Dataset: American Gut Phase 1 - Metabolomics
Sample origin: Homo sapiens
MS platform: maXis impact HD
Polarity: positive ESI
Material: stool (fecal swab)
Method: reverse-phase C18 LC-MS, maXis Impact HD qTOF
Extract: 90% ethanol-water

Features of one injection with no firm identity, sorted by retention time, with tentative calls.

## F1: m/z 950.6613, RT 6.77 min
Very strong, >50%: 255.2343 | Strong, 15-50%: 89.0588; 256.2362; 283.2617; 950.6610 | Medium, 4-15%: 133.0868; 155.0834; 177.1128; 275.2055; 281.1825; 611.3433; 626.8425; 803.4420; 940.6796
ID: Composition C46H96NO18+; not identified further. A better scan would help confirm this.

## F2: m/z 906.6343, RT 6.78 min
Very strong, >50%: 255.2331 [C16H31O2+]; 906.6382 [precursor] | Strong, 15-50%: 256.2389 | Medium, 4-15%: 89.0592 [C4H9O2+]; 133.0870; 177.1131 [C8H17O4+]; 201.1664; 663.4085; 904.5203 | Weak, <4%: 281.2240; 843.4772; 849.4238; 902.5918; 904.0723
ID: Likely CCCCCCCCCCCCCC(=O)OCCOCCOCCOCCOCCOCCOCCOCCOCCOCCOCCOCCOCCOCCOCCO or a close isomer (C44H88O17, [M+NH4]+). Confidence 0.74.
Structure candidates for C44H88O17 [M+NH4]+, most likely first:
  CCCCCCCCCCCCCC(=O)OCCOCCOCCOCCOCCOCCOCCOCCOCCOCCOCCOCCOCCOCCOCCO (74%)
  not listed (26%)

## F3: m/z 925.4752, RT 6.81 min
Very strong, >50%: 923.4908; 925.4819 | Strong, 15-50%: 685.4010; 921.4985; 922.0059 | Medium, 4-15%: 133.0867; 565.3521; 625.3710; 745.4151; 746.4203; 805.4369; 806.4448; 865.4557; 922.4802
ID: Ion formula probably C45H74NaO18+. A better scan would help confirm this.

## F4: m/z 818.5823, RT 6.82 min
Very strong, >50%: 255.2328 [C16H31O2+]; 818.5859 [precursor] | Medium, 4-15%: 89.0579; 133.0866; 177.1104; 256.2344; 757.4426; 801.5642 | Weak, <4%: 802.5684; 815.4836
ID: Tentatively CCCCCCCCCCCCCC(=O)OCCOCCOCCOCCOCCOCCOCCOCCOCCOCCOCCOCCOCCO or a related isomer (C40H80O15, [M+NH4]+). A better scan would help confirm this. Confidence 0.64.
Structure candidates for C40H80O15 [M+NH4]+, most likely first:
  CCCCCCCCCCCCCC(=O)OCCOCCOCCOCCOCCOCCOCCOCCOCCOCCOCCOCCOCCO (64%)
  not listed (36%)

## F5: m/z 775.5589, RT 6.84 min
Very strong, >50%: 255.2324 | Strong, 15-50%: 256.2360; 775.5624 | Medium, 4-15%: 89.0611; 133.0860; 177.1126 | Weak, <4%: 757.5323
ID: Ion formula probably C39H81O14+. The selected precursor is its M+2 isotope peak. Confidence 0.57.

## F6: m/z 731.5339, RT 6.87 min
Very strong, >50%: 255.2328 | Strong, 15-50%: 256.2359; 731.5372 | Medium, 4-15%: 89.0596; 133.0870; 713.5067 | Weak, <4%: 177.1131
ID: By mass alone: 89.0596 C4H9O2+. No confident formula. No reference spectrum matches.

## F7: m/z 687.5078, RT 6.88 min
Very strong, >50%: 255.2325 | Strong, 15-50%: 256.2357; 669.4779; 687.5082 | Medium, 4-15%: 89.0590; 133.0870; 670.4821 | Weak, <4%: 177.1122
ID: Ion formula probably C35H73O12+. The selected precursor is its M+2 isotope peak. Confidence 0.61.

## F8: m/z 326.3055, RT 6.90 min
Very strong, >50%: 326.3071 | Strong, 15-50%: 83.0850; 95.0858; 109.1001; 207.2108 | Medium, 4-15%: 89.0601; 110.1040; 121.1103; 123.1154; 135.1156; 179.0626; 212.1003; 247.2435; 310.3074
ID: Composition C20H40NO2+; not identified further.

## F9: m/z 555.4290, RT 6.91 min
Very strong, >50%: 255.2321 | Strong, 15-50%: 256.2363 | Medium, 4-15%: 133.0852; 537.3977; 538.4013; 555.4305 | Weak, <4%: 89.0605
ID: Ion formula probably C29H61O9+. The selected precursor is its M+2 isotope peak. Confidence 0.51.

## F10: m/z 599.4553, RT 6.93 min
Very strong, >50%: 255.2324 [C16H31O2+] | Strong, 15-50%: 256.2368; 581.4263 [C40H55NO2+•] | Medium, 4-15%: 133.0865; 582.4319; 599.4581 [precursor]
ID: Ion formula probably C40H59N2O2+. The call may need more than this one scan. Confidence 0.59.
Structure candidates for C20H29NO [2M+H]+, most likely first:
  2-Undecyl-4(1H)-quinolinone, CCCCCCCCCCCc1cc(=O)c2ccccc2[nH]1 (30%)
  not listed (70%)

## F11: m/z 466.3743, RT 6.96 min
Very strong, >50%: 255.2328 [C16H31O2+] | Medium, 4-15%: 256.2358; 449.3439; 450.3526; 466.3762 [precursor]
ID: Tentatively CCCCCCCCCCCCCC(=O)OCCOCCOCCOCCOCCO or a related isomer (C24H48O7, [M+NH4]+). Class: Fatty Acyls. Confidence 0.67.
Structure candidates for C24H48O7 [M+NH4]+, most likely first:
  CCCCCCCCCCCCCC(=O)OCCOCCOCCOCCOCCO (67%)
  not listed (33%)

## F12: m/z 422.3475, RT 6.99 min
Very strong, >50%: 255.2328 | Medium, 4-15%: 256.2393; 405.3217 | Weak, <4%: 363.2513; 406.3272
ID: Composition C22H48NO6+; not identified further. Much of the strong signal is not assigned to this ion.

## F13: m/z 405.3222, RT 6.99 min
Very strong, >50%: 255.2322 [C16H31O2+] | Medium, 4-15%: 97.0648 [C6H9O+]; 123.1162 [C9H15+]; 207.2115 [C15H27+]; 256.2381; 267.2231; 403.2844 | Weak, <4%: 143.0862; 155.0112; 177.1150; 290.9436; 327.2589; 402.2233; 405.3194 [precursor]
ID: Ion C22H45O6+, likely [M+H]+ of C22H44O6; structure open. A better scan would help confirm this. Confidence 0.90.
Structure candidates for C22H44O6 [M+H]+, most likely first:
  2-[2-[2-(2-hydroxyethoxy)ethoxy]ethoxy]ethyl tetradecanoate, CCCCCCCCCCCCCC(=O)OCCOCCOCCOCCO (43%)
  not listed (57%)

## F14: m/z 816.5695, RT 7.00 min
Very strong, >50%: 171.1372 [C10H19O2+]; 816.5696 [precursor] | Medium, 4-15%: 117.0936; 157.1215; 172.1432; 273.2018; 337.2882 [C25H37+]; 517.3534; 697.4084; 757.4354; 757.4770; 812.4436; 813.4883; 813.5353
ID: Tentatively CCCCCCCC(=O)OCCOCCOCCOCCOCCOCCOCCOCCOCCOCCOCCOCCOC(=O)CCCCCCC or a related isomer (C40H78O15, [M+NH4]+). A better scan would help confirm this. Confidence 0.52.
Structure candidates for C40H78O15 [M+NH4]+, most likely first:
  CCCCCCCC(=O)OCCOCCOCCOCCOCCOCCOCCOCCOCCOCCOCCOCCOC(=O)CCCCCCC (39%)
  CCCCCCCCCC(=O)OCCOCCOCCOCCOCCOCCOCCOCCOCCOCCOCCOCCOC(=O)CCCCC (10%)
  CCCCC(CC)C(=O)OCCOCCOCCOCCOCCOCCOCCOCCOCCOCCOCCOCCOC(=O)C(CC)CCCC (10%)
  CCCCCCCC(=O)OCCOCCOCCOCCOCCOCCOCCOCCOCCOCCOCCOCCOC(=O)C(CC)CCCC (8%)
  not listed (33%)

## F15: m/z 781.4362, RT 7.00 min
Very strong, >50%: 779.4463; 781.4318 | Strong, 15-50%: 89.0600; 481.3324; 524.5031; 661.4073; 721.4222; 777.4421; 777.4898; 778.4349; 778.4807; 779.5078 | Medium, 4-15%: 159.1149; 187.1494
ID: By mass alone: 89.0600 C4H9O2+. Possible markers: 89.0600 (polyethylene glycol unit). No confident formula. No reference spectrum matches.

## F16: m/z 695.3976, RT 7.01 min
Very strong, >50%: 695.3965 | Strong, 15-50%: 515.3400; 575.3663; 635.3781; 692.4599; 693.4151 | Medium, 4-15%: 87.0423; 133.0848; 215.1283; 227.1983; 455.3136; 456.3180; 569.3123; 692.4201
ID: Ion formula probably C35H60NaO12+. A better scan would help confirm this.

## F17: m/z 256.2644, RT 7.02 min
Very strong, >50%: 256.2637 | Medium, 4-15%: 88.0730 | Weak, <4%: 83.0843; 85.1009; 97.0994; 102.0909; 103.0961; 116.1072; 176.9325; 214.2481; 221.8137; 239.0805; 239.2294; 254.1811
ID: Ion C16H34NO+, likely [M+H]+ of C16H33NO; structure open.

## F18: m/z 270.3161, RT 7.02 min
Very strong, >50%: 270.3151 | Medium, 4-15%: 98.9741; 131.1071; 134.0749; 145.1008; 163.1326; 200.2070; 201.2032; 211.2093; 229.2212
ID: Ion formula probably C18H40N+.

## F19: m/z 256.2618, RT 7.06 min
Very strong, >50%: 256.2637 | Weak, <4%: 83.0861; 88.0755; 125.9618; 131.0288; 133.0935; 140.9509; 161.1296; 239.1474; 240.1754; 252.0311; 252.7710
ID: Composition C16H34NO+; not identified further. A better scan would help confirm this.

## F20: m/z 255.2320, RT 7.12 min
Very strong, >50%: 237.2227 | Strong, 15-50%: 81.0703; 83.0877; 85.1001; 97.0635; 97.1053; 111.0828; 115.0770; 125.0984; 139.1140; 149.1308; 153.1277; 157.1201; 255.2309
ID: Composition C16H31O2+; not identified further. Much of the strong signal is not assigned to this ion.

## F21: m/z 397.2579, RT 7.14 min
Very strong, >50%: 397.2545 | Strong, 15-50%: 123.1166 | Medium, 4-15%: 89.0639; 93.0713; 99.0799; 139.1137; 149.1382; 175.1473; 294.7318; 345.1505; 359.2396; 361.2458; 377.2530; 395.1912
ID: Ion formula probably C20H38NaO6+. Another ion of the same compound would help confirm this.

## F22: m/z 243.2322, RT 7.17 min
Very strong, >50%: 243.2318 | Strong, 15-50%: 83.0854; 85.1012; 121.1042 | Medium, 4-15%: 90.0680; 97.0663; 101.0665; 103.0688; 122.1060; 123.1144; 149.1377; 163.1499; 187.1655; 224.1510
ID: Ion formula probably C15H31O2+.

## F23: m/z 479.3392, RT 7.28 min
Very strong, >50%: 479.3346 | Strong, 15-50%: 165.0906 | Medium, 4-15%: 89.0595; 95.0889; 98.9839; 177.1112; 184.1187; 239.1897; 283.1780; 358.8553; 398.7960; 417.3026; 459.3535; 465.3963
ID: Ion formula probably C28H47O6+. A better scan would help confirm this.

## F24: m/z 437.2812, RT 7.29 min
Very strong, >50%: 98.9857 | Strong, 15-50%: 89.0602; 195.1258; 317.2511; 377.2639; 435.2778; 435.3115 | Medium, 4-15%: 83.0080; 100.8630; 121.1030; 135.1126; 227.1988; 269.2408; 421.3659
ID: By mass alone: 135.1126 C5H15N2O2+, 89.0602 C4H9O2+. Possible markers: 89.0602 (polyethylene glycol unit). No confident formula. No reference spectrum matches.

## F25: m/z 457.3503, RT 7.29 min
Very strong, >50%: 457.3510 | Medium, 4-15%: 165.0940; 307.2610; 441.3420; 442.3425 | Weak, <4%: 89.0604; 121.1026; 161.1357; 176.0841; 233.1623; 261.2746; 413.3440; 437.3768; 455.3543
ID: Composition C26H49O6+; not identified further. A better scan would help confirm this.

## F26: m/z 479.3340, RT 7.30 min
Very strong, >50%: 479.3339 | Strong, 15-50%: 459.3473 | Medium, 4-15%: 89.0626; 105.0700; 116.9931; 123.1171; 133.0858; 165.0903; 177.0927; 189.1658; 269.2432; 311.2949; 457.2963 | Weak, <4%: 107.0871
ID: By mass alone: 123.1171 C9H15+, 105.0700 C8H9+. No confident formula. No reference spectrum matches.

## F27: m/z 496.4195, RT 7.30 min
Very strong, >50%: 479.3937 [C26H55O7+] | Strong, 15-50%: 89.0584; 133.0854; 195.1196; 259.2402; 283.1763 [C12H27O7+]; 319.2731; 480.3911 [C25H54NO7+]; 493.3104; 496.4223 [precursor] | Medium, 4-15%: 121.1023 [C9H13+]; 134.0890; 155.1044; 494.5642
ID: Ion formula probably C26H58NO7+. Confidence 0.58.

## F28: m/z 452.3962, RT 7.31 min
Very strong, >50%: 435.3700 [C24H51O6+] | Strong, 15-50%: 89.0583; 98.9833; 133.0841; 239.1505 [C10H23O6+] | Medium, 4-15%: 111.1149; 161.1327 [C12H17+]; 193.1115; 228.1908; 237.1873; 435.3104; 436.3580; 450.2210; 450.3392
ID: Ion C24H54NO6+, likely [M+NH4]+ of C24H50O6; structure open. A better scan would help confirm this. Confidence 0.87.
Structure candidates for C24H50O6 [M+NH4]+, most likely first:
  CCCCCCCCCCCCCCOCCOCCOCCOCCOCCO (42%)
  not listed (58%)

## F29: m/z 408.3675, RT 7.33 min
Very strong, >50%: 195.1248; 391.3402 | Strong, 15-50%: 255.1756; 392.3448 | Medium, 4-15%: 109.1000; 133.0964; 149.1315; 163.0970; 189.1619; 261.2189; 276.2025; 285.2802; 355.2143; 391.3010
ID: Ion formula probably C22H50NO5+. A better scan would help confirm this.
